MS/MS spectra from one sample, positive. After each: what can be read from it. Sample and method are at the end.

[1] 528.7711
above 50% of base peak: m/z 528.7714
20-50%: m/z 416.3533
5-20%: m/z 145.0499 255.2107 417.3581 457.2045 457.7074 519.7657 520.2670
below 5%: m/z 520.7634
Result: Formula: undetermined. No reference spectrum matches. Retention 273 s.

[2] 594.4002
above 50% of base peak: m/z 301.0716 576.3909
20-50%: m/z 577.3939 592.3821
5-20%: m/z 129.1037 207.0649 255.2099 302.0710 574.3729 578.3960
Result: Ion C33H56NO8+, likely [M+H]+ of C33H55NO8; structure open. Retention 245 s.

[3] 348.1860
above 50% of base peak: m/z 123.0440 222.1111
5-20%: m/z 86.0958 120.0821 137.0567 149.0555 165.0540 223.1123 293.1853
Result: By mass alone: 123.0440 C7H7O2+, 86.0958 C5H12N+. Formula: undetermined. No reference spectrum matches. Retention 223 s.

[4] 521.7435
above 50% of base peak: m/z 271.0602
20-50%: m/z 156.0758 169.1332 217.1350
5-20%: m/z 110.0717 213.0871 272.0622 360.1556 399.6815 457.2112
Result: By mass alone: 169.1332 C9H17N2O+, 156.0758 C6H10N3O2+. Formula: undetermined. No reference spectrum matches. Retention 254 s.

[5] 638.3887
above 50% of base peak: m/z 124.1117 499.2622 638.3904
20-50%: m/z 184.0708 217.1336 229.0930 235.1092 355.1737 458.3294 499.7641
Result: By mass alone: 124.1117 C8H14N+. Formula: undetermined. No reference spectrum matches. Retention 258 s.

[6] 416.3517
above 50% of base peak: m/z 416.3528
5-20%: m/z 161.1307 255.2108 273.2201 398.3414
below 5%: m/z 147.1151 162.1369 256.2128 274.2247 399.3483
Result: Formula: undetermined. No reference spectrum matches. Retention 273 s.

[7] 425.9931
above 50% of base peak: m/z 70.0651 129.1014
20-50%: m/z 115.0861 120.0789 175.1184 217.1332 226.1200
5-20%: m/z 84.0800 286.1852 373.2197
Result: By mass alone: 115.0861 C5H11N2O+, 84.0800 C5H10N+, 70.0651 C4H8N+. Possible markers: 84.0800 (lysine or pipecolate immonium), 70.0651 (proline immonium). Formula: undetermined. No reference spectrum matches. Retention 228 s.

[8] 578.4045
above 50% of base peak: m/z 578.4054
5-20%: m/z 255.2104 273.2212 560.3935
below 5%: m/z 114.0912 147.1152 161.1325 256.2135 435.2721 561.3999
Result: Likely CC1CCC2(NC1)OC1CC3C4CCC5CC(OC6OC(CO)C(O)C(O)C6O)CCC5(C)C4CCC3(C)C1C2C or a close isomer (C33H55NO7, [M+H]+). Retention 272 s.
Peak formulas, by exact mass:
- m/z 578.4054 C33H56NO7+ (precursor)
- m/z 561.3999 C33H55NO6+•
- m/z 560.3935 C33H54NO6+ loss of H2O
- m/z 435.2721 C25H39O6+ loss of C8H17NO
- m/z 273.2212 C19H29O+
- m/z 255.2104 C19H27+
- m/z 161.1325 C12H17+
- m/z 114.0912 C6H12NO+
Ranked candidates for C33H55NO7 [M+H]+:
- CC1CCC2(NC1)OC1CC3C4CCC5CC(OC6OC(CO)C(O)C(O)C6O)CCC5(C)C4CCC3(C)C1C2C (0.71)
- none of these (0.29)

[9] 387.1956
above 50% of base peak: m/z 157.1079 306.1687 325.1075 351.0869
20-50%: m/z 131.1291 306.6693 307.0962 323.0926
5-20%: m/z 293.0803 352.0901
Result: By mass alone: 157.1079 C6H13N4O+, 131.1291 C5H15N4+. Formula: undetermined. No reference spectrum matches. Retention 195 s.

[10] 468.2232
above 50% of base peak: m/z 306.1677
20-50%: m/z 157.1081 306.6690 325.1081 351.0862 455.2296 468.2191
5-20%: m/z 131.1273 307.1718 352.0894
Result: By mass alone: 157.1081 C6H13N4O+. Formula: undetermined. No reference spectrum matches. Retention 195 s.

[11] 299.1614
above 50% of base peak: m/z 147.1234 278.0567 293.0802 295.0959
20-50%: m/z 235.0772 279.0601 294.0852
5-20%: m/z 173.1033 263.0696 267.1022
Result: By mass alone: 147.1234 C5H15N4O+. Formula: undetermined. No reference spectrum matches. Retention 205 s.

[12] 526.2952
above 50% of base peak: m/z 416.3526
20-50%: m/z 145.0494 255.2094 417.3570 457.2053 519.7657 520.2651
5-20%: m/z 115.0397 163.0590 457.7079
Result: By mass alone: 145.0494 C6H9O4+. Formula: undetermined. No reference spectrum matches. Retention 273 s.

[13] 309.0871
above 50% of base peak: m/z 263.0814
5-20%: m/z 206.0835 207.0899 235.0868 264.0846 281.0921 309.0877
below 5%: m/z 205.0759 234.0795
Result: [M+H]+ of C17H12N2O4, probably Flazin, O=C(O)c1cc2c([nH]c3ccccc32)c(-c2ccc(CO)o2)n1. Retention 274 s.
Peak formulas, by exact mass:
- m/z 309.0877 C17H13N2O4+ (precursor)
- m/z 281.0921 C16H13N2O3+ loss of CO
- m/z 263.0814 C16H11N2O2+ loss of CH2O2
- m/z 235.0868 C15H11N2O+ loss of C2H2O3
- m/z 206.0835 C14H10N2+•
- m/z 205.0759 C14H9N2+ loss of C3H4O4
Ranked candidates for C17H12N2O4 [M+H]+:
- Flazin, O=C(O)c1cc2c([nH]c3ccccc32)c(-c2ccc(CO)o2)n1 (0.81)
- none of these (0.19)

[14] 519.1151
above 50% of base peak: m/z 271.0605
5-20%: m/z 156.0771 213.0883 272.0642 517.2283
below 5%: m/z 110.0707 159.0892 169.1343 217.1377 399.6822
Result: Ion formula probably C24H23O13+. Retention 253 s.

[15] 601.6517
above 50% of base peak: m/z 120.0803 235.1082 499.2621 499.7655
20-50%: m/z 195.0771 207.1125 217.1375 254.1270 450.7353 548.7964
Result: By mass alone: 120.0803 C8H10N+. Possible markers: 120.0803 (phenylalanine immonium). Formula: undetermined. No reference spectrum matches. Retention 256 s.

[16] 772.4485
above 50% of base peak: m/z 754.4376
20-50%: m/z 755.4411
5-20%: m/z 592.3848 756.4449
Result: Ion C39H66NO14+, likely [M+H]+ of C39H65NO14; structure open. Retention 225 s.
Peak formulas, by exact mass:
- m/z 754.4376 C39H64NO13+ loss of H2O
- m/z 592.3848 C33H54NO8+ loss of C6H12O6

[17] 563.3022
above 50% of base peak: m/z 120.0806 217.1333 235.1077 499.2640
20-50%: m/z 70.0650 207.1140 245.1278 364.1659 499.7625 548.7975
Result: By mass alone: 120.0806 C8H10N+, 70.0650 C4H8N+. Possible markers: 120.0806 (phenylalanine immonium), 70.0650 (proline immonium). Formula: undetermined. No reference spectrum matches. Retention 244 s.

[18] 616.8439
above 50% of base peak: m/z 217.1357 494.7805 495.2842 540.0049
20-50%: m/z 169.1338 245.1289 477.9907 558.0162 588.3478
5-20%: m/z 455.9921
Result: Formula: undetermined. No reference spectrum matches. Retention 256 s.

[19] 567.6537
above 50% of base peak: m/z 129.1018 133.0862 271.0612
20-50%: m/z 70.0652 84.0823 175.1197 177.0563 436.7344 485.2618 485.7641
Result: By mass alone: 129.1018 C6H13N2O+, 70.0652 C4H8N+. Possible markers: 70.0652 (proline immonium). Formula: undetermined. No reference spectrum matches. Retention 229 s.

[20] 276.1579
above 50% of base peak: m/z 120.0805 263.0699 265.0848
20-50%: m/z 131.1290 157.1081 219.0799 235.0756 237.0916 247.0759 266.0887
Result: By mass alone: 157.1081 C6H13N4O+, 131.1290 C5H15N4+, 120.0805 C8H10N+. Possible markers: 120.0805 (phenylalanine immonium). Formula: undetermined. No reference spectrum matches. Retention 209 s.

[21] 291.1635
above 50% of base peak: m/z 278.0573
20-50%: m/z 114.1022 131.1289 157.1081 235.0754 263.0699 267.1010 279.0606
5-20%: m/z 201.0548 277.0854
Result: By mass alone: 131.1289 C5H15N4+, 114.1022 C5H12N3+. Formula: undetermined. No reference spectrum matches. Retention 210 s.

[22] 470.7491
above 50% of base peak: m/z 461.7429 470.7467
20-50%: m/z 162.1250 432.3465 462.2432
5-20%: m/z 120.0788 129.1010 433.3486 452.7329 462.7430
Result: Formula: undetermined. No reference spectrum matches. Retention 250 s.

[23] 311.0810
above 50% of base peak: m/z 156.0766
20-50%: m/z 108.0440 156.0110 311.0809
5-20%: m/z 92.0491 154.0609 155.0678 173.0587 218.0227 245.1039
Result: [M+H]+ of C12H14N4O4S, probably Sulfadimethoxine, COc1cc(NS(=O)(=O)c2ccc(N)cc2)nc(OC)n1. Retention 261 s.
Peak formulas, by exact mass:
- m/z 311.0809 C12H15N4O4S+ (precursor)
- m/z 218.0227 C6H8N3O4S+ (piece *S(=O)(=O)Nc1cc(OC)nc(OC)n1)
- m/z 156.0766 C6H10N3O2+ (piece *Nc1cc(OC)nc(OC)n1)
- m/z 156.0110 C6H6NO2S+ (piece *S(=O)(=O)c1ccc(N)cc1)
- m/z 154.0609 C6H8N3O2+ (piece *Nc1cc(OC)nc(OC)n1)
- m/z 108.0440 C6H6NO+
- m/z 92.0491 C6H6N+ (piece *c1ccc(N)cc1)
Ranked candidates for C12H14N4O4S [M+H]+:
- Sulfadimethoxine, COc1cc(NS(=O)(=O)c2ccc(N)cc2)nc(OC)n1 (0.79)
- sulphamoprine, COc1cc(OC)nc(NS(=O)(=O)c2ccc(N)cc2)n1 (0.09)
- Sulfadoxine, COc1ncnc(NS(=O)(=O)c2ccc(N)cc2)c1OC (0.05)
- none of these (0.07)

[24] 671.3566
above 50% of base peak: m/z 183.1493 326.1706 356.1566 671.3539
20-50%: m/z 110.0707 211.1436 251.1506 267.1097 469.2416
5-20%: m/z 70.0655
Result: By mass alone: 110.0707 C5H8N3+, 70.0655 C4H8N+. Possible markers: 110.0707 (histidine immonium), 70.0655 (proline immonium). Formula: undetermined. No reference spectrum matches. Retention 277 s.

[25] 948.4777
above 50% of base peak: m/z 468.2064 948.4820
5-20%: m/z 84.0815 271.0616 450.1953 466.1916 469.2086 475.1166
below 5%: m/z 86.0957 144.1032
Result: By mass alone: 86.0957 C5H12N+. Formula: undetermined. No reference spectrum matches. Retention 270 s.

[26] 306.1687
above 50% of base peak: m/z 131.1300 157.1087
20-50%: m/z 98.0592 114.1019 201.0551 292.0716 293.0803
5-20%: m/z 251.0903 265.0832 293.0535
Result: By mass alone: 114.1019 C5H12N3+. Formula: undetermined. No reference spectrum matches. Retention 213 s.

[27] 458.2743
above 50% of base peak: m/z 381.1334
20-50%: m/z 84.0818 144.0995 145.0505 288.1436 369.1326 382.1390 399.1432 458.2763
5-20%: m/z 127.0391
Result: By mass alone: 145.0505 C7H5N4+, 127.0391 C6H7O3+. Formula: undetermined. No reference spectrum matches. Retention 241 s.

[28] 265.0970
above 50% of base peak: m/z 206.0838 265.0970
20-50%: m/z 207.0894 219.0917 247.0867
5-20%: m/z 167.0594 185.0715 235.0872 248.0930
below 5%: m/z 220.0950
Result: [M+H]+ of C16H12N2O2, probably Perlolyrine, OCc1ccc(-c2nccc3c2[nH]c2ccccc23)o1. Retention 236 s.
Peak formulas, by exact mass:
- m/z 265.0970 C16H13N2O2+ (precursor)
- m/z 247.0867 C16H11N2O+ loss of H2O
- m/z 219.0917 C15H11N2+ loss of CH2O2
- m/z 206.0838 C14H10N2+•
- m/z 167.0594 C11H7N2+ (piece *c1nccc2c1[nH]c1ccccc12)
Ranked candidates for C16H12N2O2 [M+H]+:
- Perlolyrine, OCc1ccc(-c2nccc3c2[nH]c2ccccc23)o1 (0.74)
- none of these (0.26)

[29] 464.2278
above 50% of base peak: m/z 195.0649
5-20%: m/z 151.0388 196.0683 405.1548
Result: Ion formula probably C24H34NO8+. Retention 200 s.
Peak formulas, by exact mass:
- m/z 195.0649 C10H11O4+
- m/z 151.0388 C8H7O3+

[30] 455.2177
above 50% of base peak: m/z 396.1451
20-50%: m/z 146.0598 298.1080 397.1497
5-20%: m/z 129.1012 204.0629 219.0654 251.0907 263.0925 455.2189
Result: Ion formula probably C25H31N2O6+. Retention 230 s.

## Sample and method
Source given for the study: food metagenome
Acquired on: maXis
Preparation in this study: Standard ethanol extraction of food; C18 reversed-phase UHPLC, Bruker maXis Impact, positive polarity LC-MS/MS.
This injection: food item: bell pepper stuffing; extract: ethanol; method: C18 RP-UHPLC, positive polarity, maXis Impact; material: food
Study: GFOP - Food - Plate9 complex
Keywords: Global FoodOmics, GFOP, food, complex, metabolome, microbiome
